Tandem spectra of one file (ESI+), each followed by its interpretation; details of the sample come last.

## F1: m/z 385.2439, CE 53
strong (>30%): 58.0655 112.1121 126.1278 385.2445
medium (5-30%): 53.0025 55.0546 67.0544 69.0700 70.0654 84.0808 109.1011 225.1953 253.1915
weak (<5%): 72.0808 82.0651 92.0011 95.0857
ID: Low-mass fragments fit 126.1278 C8H16N+, 112.1121 C7H14N+, 109.1011 C8H13+, 70.0654 C4H8N+, 69.0700 C5H9+, 67.0544 C5H7+, 58.0655 C3H8N+, 55.0546 C4H7+. Tentative formulas, best first: C18H33N4O5+, score 0.36. Observed at 99 s.

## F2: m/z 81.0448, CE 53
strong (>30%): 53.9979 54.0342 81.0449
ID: Precursor loses HCN to 54.0342. Likely formula C4H4N2 ([M+H]+, ion C4H5N2+). Observed at 92 s.
Possible structures for C4H4N2 [M+H]+ (probability): Pyrimidine, c1cncnc1, p=0.29; Pyridazine, c1ccnnc1, p=0.07; Pyrazine, c1cnccn1, p=0.07; none of these, p=0.57

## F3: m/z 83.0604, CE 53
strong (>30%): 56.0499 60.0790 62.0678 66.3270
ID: Precursor loses HCN to 56.0499. Likely formula C4H6N2 ([M+H]+, ion C4H7N2+). Much of the strong signal is not assigned to this ion. Observed at 96 s.

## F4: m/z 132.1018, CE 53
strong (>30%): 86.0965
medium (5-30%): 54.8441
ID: Precursor loses CH2O2 to 86.0965. Likely formula C6H13NO2 ([M+H]+, ion C6H14NO2+). Likely class: Carboxylic acids and derivatives. A better scan would help confirm this. Observed at 99 s.
Possible structures for C6H13NO2 [M+H]+ (probability): Leucine, CC(C)CC(N)C(=O)O, p=0.25; Isoleucine, CCC(C)C(N)C(=O)O, p=0.05; none of these, p=0.70

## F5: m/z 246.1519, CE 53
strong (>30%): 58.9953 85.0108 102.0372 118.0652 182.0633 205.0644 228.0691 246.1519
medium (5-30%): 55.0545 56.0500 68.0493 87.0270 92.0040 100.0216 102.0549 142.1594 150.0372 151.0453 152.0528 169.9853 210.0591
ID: Tentatively 2-octyl-1,3-thiazolidine-4-carboxylic acid, CCCCCCCCC1NC(C(=O)O)CS1 (C12H23NO2S, [M+H]+). The spectrum may be mixed. Observed at 102 s.
Possible structures for C12H23NO2S [M+H]+ (probability): 2-octyl-1,3-thiazolidine-4-carboxylic acid, CCCCCCCCC1NC(C(=O)O)CS1, p=0.55; none of these, p=0.45

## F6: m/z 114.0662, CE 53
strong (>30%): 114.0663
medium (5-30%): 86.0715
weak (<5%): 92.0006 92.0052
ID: Precursor loses CO to 86.0715. The ion is C4H8N3O+. A better scan would help confirm this. Observed at 96 s.

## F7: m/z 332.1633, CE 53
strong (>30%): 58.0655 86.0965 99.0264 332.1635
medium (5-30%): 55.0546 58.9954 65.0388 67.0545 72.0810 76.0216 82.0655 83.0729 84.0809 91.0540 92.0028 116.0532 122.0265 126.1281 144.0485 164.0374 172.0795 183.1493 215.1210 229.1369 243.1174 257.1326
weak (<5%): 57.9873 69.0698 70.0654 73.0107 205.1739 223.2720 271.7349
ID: Precursor loses C2H5NO2 to 257.1326. Low-mass fragments fit 126.1281 C8H16N+, 86.0965 C5H12N+, 82.0655 C5H8N+, 72.0810 C4H10N+, 67.0545 C5H7+, 65.0388 C5H5+, 58.0655 C3H8N+, 55.0546 C4H7+. Possible markers: 86.0965 (leucine or isoleucine immonium). Tentative formulas, best first: C14H26N3O4S+, score 0.33. Observed at 90 s.

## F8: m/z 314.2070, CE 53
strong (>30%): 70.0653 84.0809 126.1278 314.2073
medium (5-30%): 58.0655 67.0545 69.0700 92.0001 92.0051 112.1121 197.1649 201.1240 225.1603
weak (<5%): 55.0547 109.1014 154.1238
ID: Low-mass fragments fit 126.1278 C8H16N+, 112.1121 C7H14N+, 84.0809 C5H10N+, 70.0653 C4H8N+, 69.0700 C5H9+, 67.0545 C5H7+, 58.0655 C3H8N+. Possible markers: 84.0809 (lysine or pipecolate immonium), 70.0653 (proline immonium). Tentative formulas, best first: C15H28N3O4+, score 0.83. The first would be C15H27N3O4 as [M+H]+. Observed at 96 s.

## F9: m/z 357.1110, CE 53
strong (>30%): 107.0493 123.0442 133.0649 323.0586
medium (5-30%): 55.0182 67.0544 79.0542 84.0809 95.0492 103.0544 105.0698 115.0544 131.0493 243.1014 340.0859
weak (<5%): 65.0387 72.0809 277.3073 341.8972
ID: Precursor loses NH3 to 340.0859. The ion is C15H21N2O6S+. This ion alone may not settle the call. Observed at 99 s.

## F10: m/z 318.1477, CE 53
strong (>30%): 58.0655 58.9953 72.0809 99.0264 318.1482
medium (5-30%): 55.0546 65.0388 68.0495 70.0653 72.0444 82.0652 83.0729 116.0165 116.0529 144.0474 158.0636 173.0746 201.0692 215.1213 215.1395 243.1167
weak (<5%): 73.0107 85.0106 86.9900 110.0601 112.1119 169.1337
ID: Precursor loses C2H5NO2 to 243.1167. Low-mass fragments fit 82.0652 C5H8N+, 72.0809 C4H10N+, 72.0444 C3H6NO+, 70.0653 C4H8N+, 68.0495 C4H6N+, 65.0388 C5H5+, 58.0655 C3H8N+, 55.0546 C4H7+. Possible markers: 70.0653 (proline immonium). Tentative formulas, best first: C13H24N3O4S+, score 0.56. The first would be C13H23N3O4S as [M+H]+. Observed at 90 s.

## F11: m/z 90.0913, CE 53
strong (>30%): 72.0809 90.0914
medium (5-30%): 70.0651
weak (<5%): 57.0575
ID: Precursor loses H2O to 72.0809. [M+H]+ of C4H11NO, probably Dimethylethanolamine, CN(C)CCO. Likely class: Organonitrogen compounds. Observed at 100 s.
Possible structures for C4H11NO [M+H]+ (probability): Dimethylethanolamine, CN(C)CCO, p=0.77; none of these, p=0.23

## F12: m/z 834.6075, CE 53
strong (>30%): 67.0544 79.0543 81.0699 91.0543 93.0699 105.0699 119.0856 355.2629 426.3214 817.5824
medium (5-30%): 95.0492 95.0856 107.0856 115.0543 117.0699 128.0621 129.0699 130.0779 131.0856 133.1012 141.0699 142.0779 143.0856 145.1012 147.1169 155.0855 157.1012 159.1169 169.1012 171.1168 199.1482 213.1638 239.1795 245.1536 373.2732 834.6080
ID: Precursor loses NH3 to 817.5824. [2M+NH4]+ of C24H40O5; probably cholic acid, CC(CCC(=O)O)C1CCC2C3C(O)CC4CC(O)CCC4(C)C3CC(O)C12C or a near isomer. Likely class: Steroids and steroid derivatives. This ion alone may not settle the call. Observed at 93 s.

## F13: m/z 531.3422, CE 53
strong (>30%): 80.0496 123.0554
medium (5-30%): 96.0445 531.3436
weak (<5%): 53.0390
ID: Low-mass fragments fit 123.0554 C6H7N2O+, 96.0445 C5H6NO+, 80.0496 C5H6N+. Tentative formulas, best first: C30H47N2O6+, score 0.72. Observed at 93 s.

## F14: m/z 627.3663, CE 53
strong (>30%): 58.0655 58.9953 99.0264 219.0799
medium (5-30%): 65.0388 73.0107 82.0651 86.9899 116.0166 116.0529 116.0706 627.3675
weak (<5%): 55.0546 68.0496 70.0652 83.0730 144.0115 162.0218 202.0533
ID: Low-mass fragments fit 116.0706 C5H10NO2+, 82.0651 C5H8N+, 65.0388 C5H5+, 58.0655 C3H8N+. Observed at 92 s.

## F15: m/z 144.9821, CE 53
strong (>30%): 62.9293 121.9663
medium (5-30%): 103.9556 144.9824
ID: Likely inorganic or metal-containing ion. Observed at 96 s.

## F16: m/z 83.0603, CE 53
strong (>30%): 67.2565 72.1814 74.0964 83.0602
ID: The ion is C4H7N2+. A better scan would help confirm this. Much of the strong signal is not assigned to this ion. Observed at 95 s.

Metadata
Mass spectrometer: Thermo Q Exactive Orbitrap
Study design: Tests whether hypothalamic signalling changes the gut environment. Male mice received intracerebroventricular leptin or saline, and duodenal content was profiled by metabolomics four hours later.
Sample: run type: pooled QC; treatment group: Quality Control; chromatography: HILIC; Merck SeQuant ZIC-HILIC (150 x 2.1 mm, 5 µm); sample source: Quality Control; material: Duodenum
Dataset: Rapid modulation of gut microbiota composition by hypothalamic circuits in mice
